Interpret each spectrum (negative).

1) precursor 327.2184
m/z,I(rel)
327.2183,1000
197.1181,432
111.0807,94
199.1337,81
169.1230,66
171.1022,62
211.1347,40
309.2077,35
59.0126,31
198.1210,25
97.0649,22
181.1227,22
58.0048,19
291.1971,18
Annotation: C18H31O5-; most likely C18H32O5 as [M-H]-. No structure assigned. Class: Fatty Acyls. Estimated probability 0.99. CE 27.5.
Assigned peaks: 327.2183 = precursor; 309.2077 = C18H29O4- (H2O lost); 291.1971 = C18H27O3- (2 H2O lost); 211.1347 = C12H19O3-; 199.1337 = C11H19O3-; 197.1181 = C11H17O3-; 181.1227 = C11H17O2-; 171.1022 = C9H15O3-; 169.1230 = C10H17O2-; 111.0807 = C7H11O-

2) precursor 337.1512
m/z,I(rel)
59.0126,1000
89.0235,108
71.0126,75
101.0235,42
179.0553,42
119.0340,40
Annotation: Candidate ion formulas, none certain: C15H21N4O5- 0.64. The first would be C15H22N4O5 as [M-H]-. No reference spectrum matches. CE 27.5.

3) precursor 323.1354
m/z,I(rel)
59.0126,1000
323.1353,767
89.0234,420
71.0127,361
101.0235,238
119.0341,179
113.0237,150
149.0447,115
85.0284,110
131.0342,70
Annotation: Candidate ion formulas, none certain: C14H19N4O5- 0.22. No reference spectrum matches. CE 27.5.

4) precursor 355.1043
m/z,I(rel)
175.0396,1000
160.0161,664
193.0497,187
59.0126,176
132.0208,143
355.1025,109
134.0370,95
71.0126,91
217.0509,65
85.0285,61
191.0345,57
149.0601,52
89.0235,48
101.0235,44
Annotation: Candidate ion formulas, none certain: C17H15N4O5- 0.31. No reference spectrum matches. CE 27.5.

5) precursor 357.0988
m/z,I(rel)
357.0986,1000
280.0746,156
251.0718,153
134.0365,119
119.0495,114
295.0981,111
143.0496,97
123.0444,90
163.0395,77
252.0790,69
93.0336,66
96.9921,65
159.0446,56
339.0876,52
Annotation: No confident formula. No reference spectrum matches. CE 27.5.

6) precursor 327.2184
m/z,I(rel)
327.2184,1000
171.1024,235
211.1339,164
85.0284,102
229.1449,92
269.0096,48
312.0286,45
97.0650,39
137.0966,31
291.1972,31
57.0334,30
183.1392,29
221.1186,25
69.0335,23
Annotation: Likely the lipid FA 18:2;O3 (C18H32O5, [M-H]-). Estimated probability 0.71. CE 27.5.
Assigned peaks: 327.2184 = precursor; 291.1972 = C18H27O3- (2 H2O lost); 229.1449 = C12H21O4- (C6H10O lost); 211.1339 = C12H19O3-; 183.1392 = C11H19O2-; 171.1024 = C9H15O3-; 137.0966 = C9H13O-

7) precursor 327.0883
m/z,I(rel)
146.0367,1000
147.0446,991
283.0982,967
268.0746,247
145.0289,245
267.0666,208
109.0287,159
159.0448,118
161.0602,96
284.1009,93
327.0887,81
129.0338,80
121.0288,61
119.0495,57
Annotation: Mass differences fit CO2 to 283.0982, C2H4O2 to 267.0666. No confident formula. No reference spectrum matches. CE 27.5.

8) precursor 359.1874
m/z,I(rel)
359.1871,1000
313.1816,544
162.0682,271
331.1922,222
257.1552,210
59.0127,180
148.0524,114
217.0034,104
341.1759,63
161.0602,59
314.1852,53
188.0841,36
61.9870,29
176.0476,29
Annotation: Ion formula probably C21H27O5-. Estimated probability 0.70. CE 27.5.
Assigned peaks: 359.1871 = precursor; 341.1759 = C21H25O4- (H2O lost); 331.1922 = C20H27O4- (CO lost); 313.1816 = C20H25O3- (CH2O2 lost); 257.1552 = C17H21O2-; 162.0682 = C10H10O2-•; 161.0602 = C10H9O2-; 148.0524 = C9H8O2-•

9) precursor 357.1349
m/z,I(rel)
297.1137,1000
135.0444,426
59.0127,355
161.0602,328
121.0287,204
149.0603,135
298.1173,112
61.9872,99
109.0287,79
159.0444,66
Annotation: Ion formula probably C20H21O6-. Estimated probability 0.76. CE 27.5.
Assigned peaks: 297.1137 = C18H17O4- (C2H4O2 lost); 161.0602 = C10H9O2-; 159.0444 = C10H7O2-; 149.0603 = C9H9O2-; 135.0444 = C8H7O2-; 121.0287 = C7H5O2-; 109.0287 = C6H5O2-

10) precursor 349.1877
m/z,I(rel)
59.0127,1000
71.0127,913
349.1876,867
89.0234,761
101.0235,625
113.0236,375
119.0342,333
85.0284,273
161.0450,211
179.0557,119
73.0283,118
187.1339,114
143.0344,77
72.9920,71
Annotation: Candidate ion formulas, none certain: C17H25N4O4- 0.38. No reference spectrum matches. CE 27.5.

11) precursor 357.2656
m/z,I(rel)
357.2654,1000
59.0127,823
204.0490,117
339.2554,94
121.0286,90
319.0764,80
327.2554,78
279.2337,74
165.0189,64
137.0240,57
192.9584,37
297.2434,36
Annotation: Mass differences fit H2O to 339.2554. Candidate ion formulas, none certain: C21H33N4O- 0.13. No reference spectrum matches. CE 27.5.

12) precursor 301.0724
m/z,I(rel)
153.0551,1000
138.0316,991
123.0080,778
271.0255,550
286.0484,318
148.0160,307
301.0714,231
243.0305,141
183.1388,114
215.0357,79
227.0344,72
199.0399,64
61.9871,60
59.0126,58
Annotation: No confident formula. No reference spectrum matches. CE 27.5.

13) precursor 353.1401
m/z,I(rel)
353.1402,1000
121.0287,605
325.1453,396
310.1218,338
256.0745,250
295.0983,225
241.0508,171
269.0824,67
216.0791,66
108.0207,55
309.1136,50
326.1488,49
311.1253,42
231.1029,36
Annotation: Ion formula probably C21H21O5-. Estimated probability 0.53. CE 27.5.
Assigned peaks: 353.1402 = precursor; 325.1453 = C20H21O4- (CO lost); 310.1218 = C19H18O4-•; 309.1136 = C19H17O4- (C2H4O lost); 295.0983 = C18H15O4- (C3H6O lost); 269.0824 = C16H13O4- (C5H8O lost); 256.0745 = C15H12O4-•; 241.0508 = C14H9O4-; 231.1029 = C14H15O3-; 216.0791 = C13H12O3-•; 121.0287 = C7H5O2-

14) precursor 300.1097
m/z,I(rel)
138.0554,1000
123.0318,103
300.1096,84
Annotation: No confident formula. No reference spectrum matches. CE 27.5.

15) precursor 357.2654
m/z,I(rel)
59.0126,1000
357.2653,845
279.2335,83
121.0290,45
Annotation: Candidate ion formulas, none certain: C21H33N4O- 0.12. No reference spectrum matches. CE 27.5.

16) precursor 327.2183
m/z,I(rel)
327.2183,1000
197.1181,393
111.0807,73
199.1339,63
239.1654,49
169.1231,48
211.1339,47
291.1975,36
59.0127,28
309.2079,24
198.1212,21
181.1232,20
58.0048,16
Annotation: C18H31O5-; most likely C18H32O5 as [M-H]-. No structure assigned. Class: Fatty Acyls. Estimated probability 1.00. CE 27.5.
Assigned peaks: 327.2183 = precursor; 309.2079 = C18H29O4- (H2O lost); 291.1975 = C18H27O3- (2 H2O lost); 239.1654 = C14H23O3- (C4H8O2 lost); 211.1339 = C12H19O3-; 199.1339 = C11H19O3-; 197.1181 = C11H17O3-; 181.1232 = C11H17O2-; 169.1231 = C10H17O2-; 111.0807 = C7H11O-

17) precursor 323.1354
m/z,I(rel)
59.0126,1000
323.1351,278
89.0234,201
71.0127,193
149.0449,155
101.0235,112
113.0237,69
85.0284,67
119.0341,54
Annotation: Candidate ion formulas, none certain: C14H19N4O5- 0.19. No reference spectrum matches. CE 27.5.

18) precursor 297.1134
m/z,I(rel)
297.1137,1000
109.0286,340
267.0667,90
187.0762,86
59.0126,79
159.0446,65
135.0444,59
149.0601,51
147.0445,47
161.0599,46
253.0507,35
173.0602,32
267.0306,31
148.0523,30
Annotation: Composition C18H17O4-; not identified further. CE 27.5.

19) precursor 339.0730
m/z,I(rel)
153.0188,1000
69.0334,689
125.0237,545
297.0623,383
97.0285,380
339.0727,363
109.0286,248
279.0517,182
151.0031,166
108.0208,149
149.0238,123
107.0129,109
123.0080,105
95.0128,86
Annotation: Mass differences fit C2H2O to 297.0623, C2H4O2 to 279.0517. Small ions: 108.0208 C4H2N3O-. Candidate ion formulas, none certain: C16H11N4O5- 0.33. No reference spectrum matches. CE 27.5.

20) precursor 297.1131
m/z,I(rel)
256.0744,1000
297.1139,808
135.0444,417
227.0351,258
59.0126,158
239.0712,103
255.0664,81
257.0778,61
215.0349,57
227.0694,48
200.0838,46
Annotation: C18H17O4-; most likely C18H18O4 as [M-H]-. No structure assigned. Estimated probability 0.78. CE 27.5.
Possible structures for C18H18O4 [M-H]- (probability): 6% C=CCc1cc(O)c(O)c(-c2cc(CC=C)cc(O)c2O)c1; 4% C=CCc1cc(O)c(O)c(-c2cc(O)c(O)cc2CC=C)c1; 90% not listed
Assigned peaks: 297.1139 = precursor; 256.0744 = C15H12O4-•; 255.0664 = C15H11O4- (C3H6 lost); 239.0712 = C15H11O3- (C3H6O lost); 227.0351 = C13H7O4- (C5H10 lost); 215.0349 = C12H7O4- (C6H10 lost); 135.0444 = C8H7O2-

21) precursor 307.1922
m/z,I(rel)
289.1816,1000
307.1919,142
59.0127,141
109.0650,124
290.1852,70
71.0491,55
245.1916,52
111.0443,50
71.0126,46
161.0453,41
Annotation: Mass differences fit H2O to 289.1816. Candidate ion formulas, none certain: C18H27O4- 0.75. Under C18H27O4-: fragments: 289.1816 C18H25O3-, 245.1916 C17H25O-. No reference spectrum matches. CE 27.5.

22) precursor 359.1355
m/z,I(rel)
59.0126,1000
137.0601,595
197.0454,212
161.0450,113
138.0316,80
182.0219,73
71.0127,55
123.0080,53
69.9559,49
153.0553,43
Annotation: Candidate ion formulas, none certain: C17H19N4O5- 0.27. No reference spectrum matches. CE 27.5.

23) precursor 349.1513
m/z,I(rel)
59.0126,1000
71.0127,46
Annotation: Candidate ion formulas, none certain: C16H21N4O5- 0.77. The first would be C16H22N4O5 as [M-H]-. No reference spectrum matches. CE 27.5.

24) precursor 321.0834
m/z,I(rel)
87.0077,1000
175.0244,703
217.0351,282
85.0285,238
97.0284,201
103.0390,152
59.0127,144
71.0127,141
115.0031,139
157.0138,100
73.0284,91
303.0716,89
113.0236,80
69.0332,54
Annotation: Candidate ion formulas, none certain: C13H13N4O6- 0.66. The first would be C13H14N4O6 as [M-H]-. Under C13H13N4O6-: peaks explained: 175.0244 C6H7O6-, 157.0138 C6H5O5-, 115.0031 C4H3O4-. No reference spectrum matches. CE 27.5.

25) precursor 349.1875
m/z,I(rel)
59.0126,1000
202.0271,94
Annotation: Candidate ion formulas, none certain: C17H25N4O4- 0.44. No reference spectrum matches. CE 27.5.

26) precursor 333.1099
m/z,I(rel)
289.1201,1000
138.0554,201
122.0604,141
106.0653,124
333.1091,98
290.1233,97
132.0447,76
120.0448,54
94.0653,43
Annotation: Mass differences fit CO2 to 289.1201. No confident formula. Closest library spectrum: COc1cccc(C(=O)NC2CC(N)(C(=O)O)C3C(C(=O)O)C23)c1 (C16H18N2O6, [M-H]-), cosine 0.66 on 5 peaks; too weak to name it. CE 27.5.

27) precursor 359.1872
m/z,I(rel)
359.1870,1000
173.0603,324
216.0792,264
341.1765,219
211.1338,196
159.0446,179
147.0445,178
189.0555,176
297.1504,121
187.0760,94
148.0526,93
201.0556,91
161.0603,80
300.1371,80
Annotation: Ion formula probably C21H27O5-. Estimated probability 0.87. CE 27.5.
Assigned peaks: 359.1870 = precursor; 341.1765 = C21H25O4- (H2O lost); 300.1371 = C18H20O4-•; 297.1504 = C19H21O3- (C2H6O2 lost); 216.0792 = C13H12O3-•; 211.1338 = C12H19O3-; 201.0556 = C12H9O3-; 189.0555 = C11H9O3-; 187.0760 = C12H11O2-; 173.0603 = C11H9O2-; 161.0603 = C10H9O2-; 159.0446 = C10H7O2-; 148.0526 = C9H8O2-•; 147.0445 = C9H7O2-

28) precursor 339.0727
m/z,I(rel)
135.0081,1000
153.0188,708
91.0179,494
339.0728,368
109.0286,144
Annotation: Candidate ion formulas, none certain: C16H11N4O5- 0.11. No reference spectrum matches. CE 27.5.

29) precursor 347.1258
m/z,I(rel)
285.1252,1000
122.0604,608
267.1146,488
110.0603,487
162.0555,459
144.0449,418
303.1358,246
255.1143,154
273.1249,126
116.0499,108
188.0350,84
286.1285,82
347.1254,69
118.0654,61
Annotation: Ion formula probably C17H19N2O6-. Estimated probability 0.81. CE 27.5.
Assigned peaks: 347.1254 = precursor; 303.1358 = C16H19N2O4- (CO2 lost); 285.1252 = C16H17N2O3- (CH2O3 lost); 273.1249 = C15H17N2O3- (C2H2O3 lost); 267.1146 = C16H15N2O2- (CH4O4 lost); 255.1143 = C15H15N2O2- (C2H4O4 lost); 188.0350 = C10H6NO3-; 162.0555 = C9H8NO2-; 144.0449 = C9H6NO-; 122.0604 = C7H8NO-; 118.0654 = C8H8N-; 116.0499 = C8H6N-

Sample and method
Organism listed for the study: Lespedeza thunbergii subsp. Formosa
Acquired on: Q Exactive
Project: Reference metabolome of Lespedeza thunbergii subsp. Formosa, several tissues, redundant spectra removed
